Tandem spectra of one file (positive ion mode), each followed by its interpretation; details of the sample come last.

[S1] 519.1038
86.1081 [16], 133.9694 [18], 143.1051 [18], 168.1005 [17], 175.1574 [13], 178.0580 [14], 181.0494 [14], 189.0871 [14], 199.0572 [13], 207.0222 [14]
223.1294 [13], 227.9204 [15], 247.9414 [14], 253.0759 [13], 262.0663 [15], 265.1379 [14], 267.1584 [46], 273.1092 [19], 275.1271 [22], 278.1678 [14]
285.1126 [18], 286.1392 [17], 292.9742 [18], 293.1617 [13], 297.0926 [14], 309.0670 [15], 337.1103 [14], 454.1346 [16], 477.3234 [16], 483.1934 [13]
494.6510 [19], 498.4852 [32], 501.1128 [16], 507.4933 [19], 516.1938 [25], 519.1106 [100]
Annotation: Best ion formula, uncertain: C22H24NaO13+. This ion alone may not settle the call. tR 178 s.

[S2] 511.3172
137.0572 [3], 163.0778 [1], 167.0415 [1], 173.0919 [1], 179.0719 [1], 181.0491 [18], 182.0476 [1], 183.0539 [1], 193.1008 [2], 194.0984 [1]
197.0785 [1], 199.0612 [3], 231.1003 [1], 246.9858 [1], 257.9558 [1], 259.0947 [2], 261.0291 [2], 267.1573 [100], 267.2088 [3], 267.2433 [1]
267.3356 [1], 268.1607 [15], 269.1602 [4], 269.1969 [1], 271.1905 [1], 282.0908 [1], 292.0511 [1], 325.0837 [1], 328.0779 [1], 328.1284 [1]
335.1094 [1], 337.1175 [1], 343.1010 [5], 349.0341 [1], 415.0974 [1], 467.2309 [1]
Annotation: Best ion formula, uncertain: C26H48NaO8+. This scan alone may not settle the call. Estimated probability 0.86. tR 179 s.
Assigned peaks: 269.1602 = C11H25O7+
Structure candidates for C13H24O4 [2M+Na]+, most likely first: Brassylic acid, O=C(O)CCCCCCCCCCCC(=O)O (0.30); something else (0.70)

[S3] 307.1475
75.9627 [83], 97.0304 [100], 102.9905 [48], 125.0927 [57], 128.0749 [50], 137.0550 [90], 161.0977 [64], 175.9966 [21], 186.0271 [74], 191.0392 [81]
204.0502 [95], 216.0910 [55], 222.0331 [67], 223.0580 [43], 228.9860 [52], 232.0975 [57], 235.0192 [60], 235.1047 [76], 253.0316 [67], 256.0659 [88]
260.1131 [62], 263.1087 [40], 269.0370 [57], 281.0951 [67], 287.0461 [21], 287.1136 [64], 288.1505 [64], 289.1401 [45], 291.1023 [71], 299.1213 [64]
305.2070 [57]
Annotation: Best ion formula, uncertain: C15H24NaO5+. This ion alone may not settle the call. tR 184 s.

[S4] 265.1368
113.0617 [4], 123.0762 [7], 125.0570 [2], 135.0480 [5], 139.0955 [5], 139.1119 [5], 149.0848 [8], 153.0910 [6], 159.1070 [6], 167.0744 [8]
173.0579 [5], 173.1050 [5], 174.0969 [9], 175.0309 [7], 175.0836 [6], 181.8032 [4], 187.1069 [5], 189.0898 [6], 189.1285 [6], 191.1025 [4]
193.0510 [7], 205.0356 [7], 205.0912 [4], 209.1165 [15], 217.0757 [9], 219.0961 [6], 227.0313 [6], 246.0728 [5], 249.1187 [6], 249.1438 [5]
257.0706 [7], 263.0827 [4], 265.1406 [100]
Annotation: Precursor loses C2H6O to 219.0961. tR 188 s.

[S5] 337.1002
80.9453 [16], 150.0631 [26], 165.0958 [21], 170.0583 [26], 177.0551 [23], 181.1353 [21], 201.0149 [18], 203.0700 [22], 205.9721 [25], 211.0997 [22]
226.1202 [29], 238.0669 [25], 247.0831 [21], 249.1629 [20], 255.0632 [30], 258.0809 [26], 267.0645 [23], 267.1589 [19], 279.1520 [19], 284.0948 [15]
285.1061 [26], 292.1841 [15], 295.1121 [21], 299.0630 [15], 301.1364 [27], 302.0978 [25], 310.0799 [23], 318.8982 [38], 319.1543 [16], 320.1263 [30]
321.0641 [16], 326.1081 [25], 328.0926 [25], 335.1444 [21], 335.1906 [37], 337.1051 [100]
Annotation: Best ion formula, uncertain: C18H18NaO5+. This ion alone may not settle the call. Much of the strong signal is not assigned to this ion. tR 191 s.

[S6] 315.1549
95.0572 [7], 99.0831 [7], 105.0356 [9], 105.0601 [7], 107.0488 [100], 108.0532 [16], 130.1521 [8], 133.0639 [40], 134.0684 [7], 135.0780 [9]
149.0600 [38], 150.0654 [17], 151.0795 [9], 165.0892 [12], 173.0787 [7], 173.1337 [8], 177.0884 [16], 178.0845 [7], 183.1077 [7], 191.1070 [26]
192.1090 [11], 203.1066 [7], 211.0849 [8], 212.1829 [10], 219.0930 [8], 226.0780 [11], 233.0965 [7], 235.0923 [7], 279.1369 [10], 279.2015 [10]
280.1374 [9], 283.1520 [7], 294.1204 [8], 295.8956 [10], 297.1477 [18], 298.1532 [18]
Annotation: Ion C19H23O4+, likely [M+H]+ of C19H22O4; structure open. This scan alone may not settle the call. Estimated probability 0.77. tR 194 s.
Assigned peaks: 297.1477 = C19H21O3+; 279.1369 = C19H19O2+; 233.0965 = C17H13O+; 203.1066 = C13H15O2+; 191.1070 = C12H15O2+; 173.1337 = C13H17+; 165.0892 = C10H13O2+; 149.0600 = C9H9O2+; 133.0639 = C9H9O+; 107.0488 = C7H7O+

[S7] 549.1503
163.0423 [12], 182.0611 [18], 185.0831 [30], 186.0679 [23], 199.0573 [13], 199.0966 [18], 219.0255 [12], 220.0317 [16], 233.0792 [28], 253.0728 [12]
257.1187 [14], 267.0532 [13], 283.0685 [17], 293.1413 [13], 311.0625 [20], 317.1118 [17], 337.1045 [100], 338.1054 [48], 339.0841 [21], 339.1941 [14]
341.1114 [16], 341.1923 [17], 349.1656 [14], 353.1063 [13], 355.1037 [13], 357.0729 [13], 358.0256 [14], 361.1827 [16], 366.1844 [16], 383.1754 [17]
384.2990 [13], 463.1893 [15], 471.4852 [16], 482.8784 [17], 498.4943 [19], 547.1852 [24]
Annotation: Best ion formula, uncertain: C24H30NaO13+. This ion alone may not settle the call. Estimated probability 0.68. tR 196 s.
Assigned peaks: 339.0841 = C17H16NaO6+; 337.1045 = C18H18NaO5+; 311.0625 = C10H15O11+; 293.1413 = C16H21O5+; 283.0685 = C9H15O10+; 267.0532 = C12H11O7+; 257.1187 = C16H17O3+; 253.0728 = C12H13O6+; 199.0966 = C10H15O4+; 199.0573 = C7H12NaO5+; 185.0831 = C9H13O4+

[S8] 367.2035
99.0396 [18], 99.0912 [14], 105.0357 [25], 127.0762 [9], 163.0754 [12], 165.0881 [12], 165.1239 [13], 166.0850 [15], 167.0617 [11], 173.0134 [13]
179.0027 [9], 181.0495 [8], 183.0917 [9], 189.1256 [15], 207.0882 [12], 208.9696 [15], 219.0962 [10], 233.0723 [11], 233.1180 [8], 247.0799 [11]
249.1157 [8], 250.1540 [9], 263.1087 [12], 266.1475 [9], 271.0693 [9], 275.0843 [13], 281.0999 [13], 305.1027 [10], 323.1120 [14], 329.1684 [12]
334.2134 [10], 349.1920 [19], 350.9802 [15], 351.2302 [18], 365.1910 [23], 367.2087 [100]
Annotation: Precursor loses H2O to 349.1920. Low-mass fragments fit 99.0912 C5H11N2+. tR 197 s.

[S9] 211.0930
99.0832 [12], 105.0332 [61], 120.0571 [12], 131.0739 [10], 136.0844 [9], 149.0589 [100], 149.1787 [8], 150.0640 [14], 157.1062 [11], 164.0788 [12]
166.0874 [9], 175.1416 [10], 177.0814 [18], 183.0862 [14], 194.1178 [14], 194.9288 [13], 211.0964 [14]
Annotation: Unassigned. tR 199 s.

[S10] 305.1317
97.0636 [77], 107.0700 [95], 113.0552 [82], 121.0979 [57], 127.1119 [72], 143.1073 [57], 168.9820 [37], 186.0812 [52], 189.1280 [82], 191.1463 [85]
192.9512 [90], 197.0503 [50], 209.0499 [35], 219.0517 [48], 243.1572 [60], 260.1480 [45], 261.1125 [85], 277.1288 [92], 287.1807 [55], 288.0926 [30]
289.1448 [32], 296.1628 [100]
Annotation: Best ion formula, uncertain: C15H22NaO5+. This ion alone may not settle the call. tR 205 s.

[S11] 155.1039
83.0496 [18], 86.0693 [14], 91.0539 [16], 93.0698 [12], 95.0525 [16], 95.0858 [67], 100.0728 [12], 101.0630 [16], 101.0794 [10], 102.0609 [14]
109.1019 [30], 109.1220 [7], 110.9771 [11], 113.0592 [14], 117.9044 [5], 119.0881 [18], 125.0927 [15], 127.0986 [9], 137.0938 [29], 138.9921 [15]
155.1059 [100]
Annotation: Precursor loses H2O to 137.0938, CH2O to 125.0927. tR 213 s.

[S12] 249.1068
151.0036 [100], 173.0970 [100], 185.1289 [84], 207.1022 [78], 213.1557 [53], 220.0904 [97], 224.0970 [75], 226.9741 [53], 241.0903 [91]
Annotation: Best ion formula, uncertain: C12H18NaO4+. This ion alone may not settle the call. tR 220 s.

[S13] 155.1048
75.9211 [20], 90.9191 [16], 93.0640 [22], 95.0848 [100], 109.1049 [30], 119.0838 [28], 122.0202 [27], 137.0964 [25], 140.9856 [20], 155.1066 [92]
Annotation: Ion C9H15O2+, likely [M+H]+ of C9H14O2; structure open. This scan alone may not settle the call. Estimated probability 0.79. tR 226 s.
Assigned peaks: 155.1066 = C9H15O2+ precursor; 137.0964 = C9H13O+; 119.0838 = C9H11+; 95.0848 = C7H11+
Structure candidates for C9H14O2 [M+H]+, most likely first: 5-pent-1-enyloxolan-2-one, CCCC=CC1CCC(=O)O1 (0.04); (2-Hydroxymethyl-cyclohexyl)-acetic acid lactone, O=C1CC2CCCCC2CO1 (0.03); Godecke, O=C1CC2(CCCCC2)CO1 (0.03); something else (0.90)

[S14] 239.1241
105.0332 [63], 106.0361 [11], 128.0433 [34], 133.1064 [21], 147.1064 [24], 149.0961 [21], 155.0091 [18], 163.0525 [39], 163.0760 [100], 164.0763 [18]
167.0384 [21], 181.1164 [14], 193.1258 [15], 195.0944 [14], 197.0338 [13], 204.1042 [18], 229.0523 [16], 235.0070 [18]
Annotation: Best ion formula, uncertain: C11H20NaO4+. This ion alone may not settle the call. Much of the strong signal is not assigned to this ion. tR 237 s.

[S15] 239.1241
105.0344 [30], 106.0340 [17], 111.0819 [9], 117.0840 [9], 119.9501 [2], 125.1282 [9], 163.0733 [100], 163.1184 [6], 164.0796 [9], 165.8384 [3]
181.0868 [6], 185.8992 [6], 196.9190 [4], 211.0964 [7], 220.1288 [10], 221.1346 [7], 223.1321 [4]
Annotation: Unknown. tR 240 s.

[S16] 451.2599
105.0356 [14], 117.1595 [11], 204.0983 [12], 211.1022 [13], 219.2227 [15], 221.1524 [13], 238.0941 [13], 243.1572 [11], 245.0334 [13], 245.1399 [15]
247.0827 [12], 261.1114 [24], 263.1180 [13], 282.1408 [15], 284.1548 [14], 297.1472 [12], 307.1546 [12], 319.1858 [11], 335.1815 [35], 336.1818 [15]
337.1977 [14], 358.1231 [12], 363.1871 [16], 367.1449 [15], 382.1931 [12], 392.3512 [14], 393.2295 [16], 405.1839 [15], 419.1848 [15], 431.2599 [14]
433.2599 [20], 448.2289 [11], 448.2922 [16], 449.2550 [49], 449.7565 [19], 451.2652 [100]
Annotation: No confident match or formula. tR 241 s.

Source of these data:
Instrument: maXis
Run type: blank
Method: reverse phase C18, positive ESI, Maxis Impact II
Dataset: Lululemon clothes study
